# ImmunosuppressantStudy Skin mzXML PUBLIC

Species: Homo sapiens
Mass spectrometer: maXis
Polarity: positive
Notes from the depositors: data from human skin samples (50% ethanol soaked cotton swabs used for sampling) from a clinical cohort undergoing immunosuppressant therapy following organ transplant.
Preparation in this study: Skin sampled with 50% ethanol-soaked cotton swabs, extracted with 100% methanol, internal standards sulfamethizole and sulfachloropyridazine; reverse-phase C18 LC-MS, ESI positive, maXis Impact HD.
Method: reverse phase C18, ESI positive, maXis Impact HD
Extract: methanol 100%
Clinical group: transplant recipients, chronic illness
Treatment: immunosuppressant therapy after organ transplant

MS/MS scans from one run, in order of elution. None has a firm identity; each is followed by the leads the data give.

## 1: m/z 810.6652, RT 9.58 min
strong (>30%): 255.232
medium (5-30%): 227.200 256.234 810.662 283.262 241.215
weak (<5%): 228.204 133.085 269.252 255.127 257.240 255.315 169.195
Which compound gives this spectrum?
Ion C44H92NO11+, likely [M+NH4]+ of C44H88O11; structure open.
Candidates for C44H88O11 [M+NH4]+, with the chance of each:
- CCCCCCCCCCCCCC(=O)OCCOCCOCCOCCOCCOCCOCCOCCOCCOCCCCCCCCCCCC (in silico): 14%
- CCCCCCCCCCCCCCOCCOCCOCCOCCOCCOCCOCCOCCOCCOC(=O)CCCCCCCCCCC (in silico): 6%
- not listed: 80%
Assigned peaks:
- 227.200: C14H27O2+
- 241.215: C15H29O2+
- 255.232: C16H31O2+
- 283.262: C18H35O2+
- 810.662: C44H92NO11+ precursor

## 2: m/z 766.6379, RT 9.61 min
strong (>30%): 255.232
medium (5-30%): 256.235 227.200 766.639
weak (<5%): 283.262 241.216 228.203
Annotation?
Best ion formula, uncertain: C42H88NO10+.
Candidates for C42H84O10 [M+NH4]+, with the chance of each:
- CCCCCCCCCCCCCC(=O)OCCOCCOCCOCCOCCOCCOCCOCCOCCCCCCCCCCCC (in silico): 14%
- CCCCCCCCCCCCCCOCCOCCOCCOCCOCCOCCOCCOCCOC(=O)CCCCCCCCCCC (in silico): 3%
- not listed: 83%
Assigned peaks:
- 227.200: C14H27O2+
- 241.216: C15H29O2+
- 255.232: C16H31O2+
- 283.262: C18H35O2+
- 766.639: C42H88NO10+ precursor

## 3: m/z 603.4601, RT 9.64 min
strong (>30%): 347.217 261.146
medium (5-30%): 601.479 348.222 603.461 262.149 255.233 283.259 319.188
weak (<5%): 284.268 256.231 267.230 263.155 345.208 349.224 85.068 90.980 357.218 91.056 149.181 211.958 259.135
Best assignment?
Best ion formula, uncertain: C37H63O6+. A better scan would help confirm this. Much of the strong signal is not assigned to this ion.

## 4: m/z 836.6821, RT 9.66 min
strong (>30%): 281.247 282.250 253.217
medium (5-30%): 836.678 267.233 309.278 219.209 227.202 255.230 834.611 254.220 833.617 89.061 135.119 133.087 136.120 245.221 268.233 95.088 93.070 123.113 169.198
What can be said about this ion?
Low-mass fragments fit 133.087 C6H13O3+, 93.070 C7H9+.

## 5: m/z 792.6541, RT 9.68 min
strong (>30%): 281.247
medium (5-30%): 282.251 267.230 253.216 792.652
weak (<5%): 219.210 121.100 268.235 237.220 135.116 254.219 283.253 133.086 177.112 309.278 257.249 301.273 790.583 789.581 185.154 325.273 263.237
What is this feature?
Best ion formula, uncertain: C44H90NO10+.
Candidates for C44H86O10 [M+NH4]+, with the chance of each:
- CCCCCCC=CCCCCCCCC(=O)OCCOCCOCCOCCOCCOCCOCCOCCOCCCCCCCCCCCC (in silico): 19%
- not listed: 81%
Assigned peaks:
- 121.100: C9H13+
- 135.116: C10H15+
- 219.210: C16H27+
- 253.216: C16H29O2+
- 281.247: C18H33O2+
- 792.652: C44H90NO10+ precursor

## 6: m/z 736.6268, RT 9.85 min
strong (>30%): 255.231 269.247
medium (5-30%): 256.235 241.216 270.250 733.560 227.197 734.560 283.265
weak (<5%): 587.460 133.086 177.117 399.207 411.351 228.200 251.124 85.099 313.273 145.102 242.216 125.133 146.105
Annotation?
Best ion formula, uncertain: C41H86NO9+.
Candidates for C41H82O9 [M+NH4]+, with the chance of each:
- CCCCCCCCCCCCCOCCOCCOCCOCCOCCOCCOCCOC(=O)CCCCCCCCCCCCC (in silico): 16%
- not listed: 84%
Assigned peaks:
- 241.216: C15H29O2+
- 255.231: C16H31O2+
- 269.247: C17H33O2+
- 283.265: C18H35O2+
